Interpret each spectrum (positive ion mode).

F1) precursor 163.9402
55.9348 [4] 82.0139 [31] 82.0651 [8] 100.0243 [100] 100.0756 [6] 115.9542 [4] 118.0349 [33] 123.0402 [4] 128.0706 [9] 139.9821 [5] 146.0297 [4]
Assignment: Unknown. RT 0.2 min.

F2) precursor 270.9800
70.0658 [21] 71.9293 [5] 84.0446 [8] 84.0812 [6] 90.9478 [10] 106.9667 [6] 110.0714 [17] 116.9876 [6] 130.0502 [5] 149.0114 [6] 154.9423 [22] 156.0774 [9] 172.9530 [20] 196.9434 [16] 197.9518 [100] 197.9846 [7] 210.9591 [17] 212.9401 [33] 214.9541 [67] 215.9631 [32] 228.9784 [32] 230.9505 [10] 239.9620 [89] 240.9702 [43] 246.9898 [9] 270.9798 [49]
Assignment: Reads as inorganic or metal-containing ion. RT 0.3 min.

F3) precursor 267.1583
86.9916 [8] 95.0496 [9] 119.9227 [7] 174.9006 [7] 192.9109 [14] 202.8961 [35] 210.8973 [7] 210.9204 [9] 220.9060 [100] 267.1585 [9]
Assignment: Reads as inorganic or metal-containing ion. RT 3.8 min.

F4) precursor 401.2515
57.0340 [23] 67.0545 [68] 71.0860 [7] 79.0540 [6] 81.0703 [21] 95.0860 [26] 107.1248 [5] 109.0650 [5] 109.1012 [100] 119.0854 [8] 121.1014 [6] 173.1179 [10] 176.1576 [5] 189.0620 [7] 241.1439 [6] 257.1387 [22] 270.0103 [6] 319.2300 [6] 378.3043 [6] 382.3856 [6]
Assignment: Likely formula C21H36O7 ([M+H]+, ion C21H37O7+). RT 5.4 min.
Assigned peaks: 257.1387 C13H21O5+; 241.1439 C13H21O4+; 173.1179 C9H17O3+; 121.1014 C9H13+; 119.0854 C9H11+; 109.1012 C8H13+; 109.0650 C7H9O+; 95.0860 C7H11+; 81.0703 C6H9+; 79.0540 C6H7+; 71.0860 C5H11+; 67.0545 C5H7+; 57.0340 C3H5O+

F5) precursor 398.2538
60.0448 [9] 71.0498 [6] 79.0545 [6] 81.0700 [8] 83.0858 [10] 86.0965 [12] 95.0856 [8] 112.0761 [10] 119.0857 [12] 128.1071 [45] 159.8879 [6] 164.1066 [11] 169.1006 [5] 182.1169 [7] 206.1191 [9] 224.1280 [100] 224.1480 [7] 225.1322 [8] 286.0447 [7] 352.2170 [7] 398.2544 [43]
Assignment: Candidate ion formulas, none certain: C21H36NO6+ (77% of fragment height). Under C21H36NO6+: main product ions: 224.1480 C9H22NO5+, 224.1280 C12H18NO3+, 182.1169 C10H16NO2+, 169.1006 C13H13+, 164.1066 C10H14NO+, 119.0857 C9H11+, 95.0856 C7H11+, 83.0858 C6H11+, 81.0700 C6H9+, 79.0545 C6H7+, 71.0498 C4H7O+. RT 5.6 min.

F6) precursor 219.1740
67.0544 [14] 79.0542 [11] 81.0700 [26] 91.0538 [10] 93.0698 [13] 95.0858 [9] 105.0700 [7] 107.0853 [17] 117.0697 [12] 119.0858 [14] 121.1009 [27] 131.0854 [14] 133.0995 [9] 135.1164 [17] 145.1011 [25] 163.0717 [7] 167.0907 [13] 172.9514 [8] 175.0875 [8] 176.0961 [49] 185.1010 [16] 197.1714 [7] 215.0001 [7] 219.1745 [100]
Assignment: Composition C15H23O+; not identified further. RT 5.6 min.
Assigned peaks: 219.1745 C15H23O+ precursor; 145.1011 C11H13+ (C4H10O lost); 135.1164 C10H15+ (C5H8O lost); 131.0854 C10H11+ (C5H12O lost); 121.1009 C9H13+ (C6H10O lost); 119.0858 C9H11+; 117.0697 C9H9+; 107.0853 C8H11+; 105.0700 C8H9+; 95.0858 C7H11+; 93.0698 C7H9+; 91.0538 C7H7+; 81.0700 C6H9+; 79.0542 C6H7+; 67.0544 C5H7+

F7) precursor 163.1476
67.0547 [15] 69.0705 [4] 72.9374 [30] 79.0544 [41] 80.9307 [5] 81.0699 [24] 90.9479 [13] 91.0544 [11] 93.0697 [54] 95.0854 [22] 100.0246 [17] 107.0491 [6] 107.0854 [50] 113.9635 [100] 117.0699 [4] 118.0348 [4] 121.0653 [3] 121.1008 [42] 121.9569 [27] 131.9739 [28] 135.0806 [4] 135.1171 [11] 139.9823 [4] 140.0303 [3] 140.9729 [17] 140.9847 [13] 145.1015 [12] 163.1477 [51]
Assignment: Tentative composition C12H19+. RT 6.1 min.
Assigned peaks: 163.1477 C12H19+ precursor; 135.1171 C10H15+ (C2H4 lost); 121.1008 C9H13+ (C3H6 lost); 107.0854 C8H11+ (C4H8 lost); 95.0854 C7H11+ (C5H8 lost); 93.0697 C7H9+ (C5H10 lost); 91.0544 C7H7+ (C5H12 lost); 81.0699 C6H9+ (C6H10 lost); 79.0544 C6H7+ (C6H12 lost); 69.0705 C5H9+ (C7H10 lost); 67.0547 C5H7+ (C7H12 lost)

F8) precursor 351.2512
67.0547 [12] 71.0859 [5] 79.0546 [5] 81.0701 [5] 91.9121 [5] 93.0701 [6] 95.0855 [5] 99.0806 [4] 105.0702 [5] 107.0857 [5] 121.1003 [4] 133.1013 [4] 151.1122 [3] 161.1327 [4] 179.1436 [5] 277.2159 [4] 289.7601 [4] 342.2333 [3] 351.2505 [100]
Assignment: Low-mass fragments fit 151.1122 C10H15O+, 133.1013 C10H13+, 107.0857 C8H11+, 105.0702 C8H9+, 99.0806 C6H11O+, 95.0855 C7H11+, 93.0701 C7H9+, 81.0701 C6H9+, 79.0546 C6H7+, 71.0859 C5H11+, 67.0547 C5H7+. Candidate ion formulas, none certain: C21H35O4+ (75% of fragment height). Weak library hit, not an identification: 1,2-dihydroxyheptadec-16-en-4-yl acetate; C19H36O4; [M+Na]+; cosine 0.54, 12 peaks. RT 7.1 min.

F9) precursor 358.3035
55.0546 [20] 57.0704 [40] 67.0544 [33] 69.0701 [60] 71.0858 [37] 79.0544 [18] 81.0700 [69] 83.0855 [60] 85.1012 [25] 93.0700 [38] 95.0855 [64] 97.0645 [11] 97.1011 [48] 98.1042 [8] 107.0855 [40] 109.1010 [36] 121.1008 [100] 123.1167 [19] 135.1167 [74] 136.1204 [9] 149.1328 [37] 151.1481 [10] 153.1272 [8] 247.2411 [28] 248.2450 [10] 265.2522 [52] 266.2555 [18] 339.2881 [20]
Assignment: Tentatively the lipid MG 18:1 (C21H40O4, [M+H]+). The selected precursor is its M+1 isotope peak. RT 7.7 min.

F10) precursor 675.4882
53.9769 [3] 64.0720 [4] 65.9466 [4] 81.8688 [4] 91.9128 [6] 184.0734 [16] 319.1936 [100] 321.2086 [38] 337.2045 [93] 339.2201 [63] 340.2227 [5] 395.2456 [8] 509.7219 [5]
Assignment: Candidate ion formulas, none certain: C37H71O8S+ (78% of fragment height). RT 7.9 min.

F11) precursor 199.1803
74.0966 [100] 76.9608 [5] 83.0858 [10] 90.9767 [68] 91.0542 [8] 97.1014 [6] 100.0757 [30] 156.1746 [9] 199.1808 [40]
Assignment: Tentative composition C11H23N2O+. RT 11.7 min.
Assigned peaks: 199.1808 C11H23N2O+ precursor; 156.1746 C10H22N+ (HNCO lost); 100.0757 C5H10NO+ (C6H13N lost); 97.1014 C7H13+; 91.0542 C7H7+; 83.0858 C6H11+; 74.0966 C4H12N+
Candidates for C11H22N2O [M+H]+, with the chance of each: 3-cyclohexyl-1,1-diethylurea, CCN(CC)C(=O)NC1CCCCC1, p=0.49; not listed, p=0.51

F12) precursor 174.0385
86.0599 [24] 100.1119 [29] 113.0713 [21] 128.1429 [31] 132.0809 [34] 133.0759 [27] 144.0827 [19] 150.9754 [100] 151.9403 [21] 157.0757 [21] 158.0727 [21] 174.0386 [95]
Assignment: Low-mass fragments fit 86.0599 C4H8NO+. RT 11.8 min.

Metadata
Organism or sample type: Mus musculus
Mass spectrometer: Q Exactive
Preparation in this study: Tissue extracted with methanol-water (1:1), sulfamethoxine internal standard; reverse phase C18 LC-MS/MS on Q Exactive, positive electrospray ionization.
Sex: female
Material: ovary
Method: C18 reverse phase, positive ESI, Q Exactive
Extract: methanol-water (1:1)
Project: ABX 3D Mouse Plates 17-21
